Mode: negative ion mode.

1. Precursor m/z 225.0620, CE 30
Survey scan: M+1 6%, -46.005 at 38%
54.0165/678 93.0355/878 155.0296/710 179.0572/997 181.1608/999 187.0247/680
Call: Ion formula C7H13O8-; adduct and structure open. RT 5.1 min.

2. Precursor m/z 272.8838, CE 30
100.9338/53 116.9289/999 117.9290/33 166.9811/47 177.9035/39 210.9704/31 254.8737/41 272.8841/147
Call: Reads as inorganic or metal-containing ion. (p = 0.80). RT 5.1 min.

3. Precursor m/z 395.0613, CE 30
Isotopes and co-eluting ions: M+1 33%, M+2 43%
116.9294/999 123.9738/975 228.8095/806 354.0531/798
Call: Reads as inorganic or metal-containing ion. (p = 0.65). RT 5.1 min.

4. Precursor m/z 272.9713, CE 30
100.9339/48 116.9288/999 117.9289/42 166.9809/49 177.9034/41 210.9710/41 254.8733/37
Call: Reads as inorganic or metal-containing ion. (p = 0.80) The spectrum may be mixed. RT 5.1 min.

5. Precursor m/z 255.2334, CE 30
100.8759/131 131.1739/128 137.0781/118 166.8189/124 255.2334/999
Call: Ion formula C16H31O2-; adduct and structure open. The spectrum may be mixed. RT 5.1 min.

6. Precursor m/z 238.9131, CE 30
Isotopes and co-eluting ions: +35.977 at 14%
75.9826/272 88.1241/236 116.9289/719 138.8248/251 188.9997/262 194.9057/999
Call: Reads as inorganic or metal-containing ion. (p = 0.65). RT 5.1 min.

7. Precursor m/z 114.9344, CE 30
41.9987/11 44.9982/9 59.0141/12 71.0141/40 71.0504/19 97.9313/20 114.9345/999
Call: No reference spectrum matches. No formula scored well. RT 5.0 min.

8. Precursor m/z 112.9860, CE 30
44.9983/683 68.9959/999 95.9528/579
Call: [M-H]- of C2HF3O2; best candidate, uncertain: Trifluoroacetic acid, O=C(O)C(F)(F)F. RT 5.1 min.

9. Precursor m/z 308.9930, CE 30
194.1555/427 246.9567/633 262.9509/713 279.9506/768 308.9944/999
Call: Reads as inorganic or metal-containing ion. (p = 0.80). RT 5.1 min.

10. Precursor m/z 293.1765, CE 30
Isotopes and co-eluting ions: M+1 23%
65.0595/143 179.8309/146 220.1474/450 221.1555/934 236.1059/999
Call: Ion C17H25O4-, likely [M-H]- of C17H26O4; structure open. (p = 0.72). RT 5.1 min.
Peak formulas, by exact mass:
  220.1474: C14H20O2-•
  221.1555: C14H21O2-
  236.1059: C13H16O4-•

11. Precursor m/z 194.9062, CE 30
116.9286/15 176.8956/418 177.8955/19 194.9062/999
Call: Reads as inorganic or metal-containing ion. (p = 0.80). RT 5.1 min.

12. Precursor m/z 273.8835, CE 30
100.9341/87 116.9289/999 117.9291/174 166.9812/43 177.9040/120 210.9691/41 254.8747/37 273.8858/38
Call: Reads as inorganic or metal-containing ion. (p = 0.80) The spectrum may be mixed. RT 5.1 min.

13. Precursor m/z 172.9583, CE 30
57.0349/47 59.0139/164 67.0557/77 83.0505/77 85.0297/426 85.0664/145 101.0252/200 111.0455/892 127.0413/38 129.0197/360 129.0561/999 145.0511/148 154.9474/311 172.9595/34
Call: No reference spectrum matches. No formula scored well. Precursor loses H2O to 154.9474. The spectrum may be mixed. RT 5.0 min.

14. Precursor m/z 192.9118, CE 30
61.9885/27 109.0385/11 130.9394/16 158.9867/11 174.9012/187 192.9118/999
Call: Reads as inorganic or metal-containing ion. (p = 0.65). RT 5.1 min.

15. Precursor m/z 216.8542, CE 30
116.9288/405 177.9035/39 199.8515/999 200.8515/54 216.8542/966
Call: Reads as inorganic or metal-containing ion. (p = 0.80). RT 5.1 min.

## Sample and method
Organism: Thermus thermophilus
MS platform: Thermo Orbitrap Exploris 120
Study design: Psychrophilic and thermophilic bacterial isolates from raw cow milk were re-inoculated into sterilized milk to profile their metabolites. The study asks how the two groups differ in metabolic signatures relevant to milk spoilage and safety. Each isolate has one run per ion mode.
Group: thermophile
Treatment: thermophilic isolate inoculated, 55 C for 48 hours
Material: sterilized milk culture
Strain: isolate AR1
Method: negative ion mode
Title: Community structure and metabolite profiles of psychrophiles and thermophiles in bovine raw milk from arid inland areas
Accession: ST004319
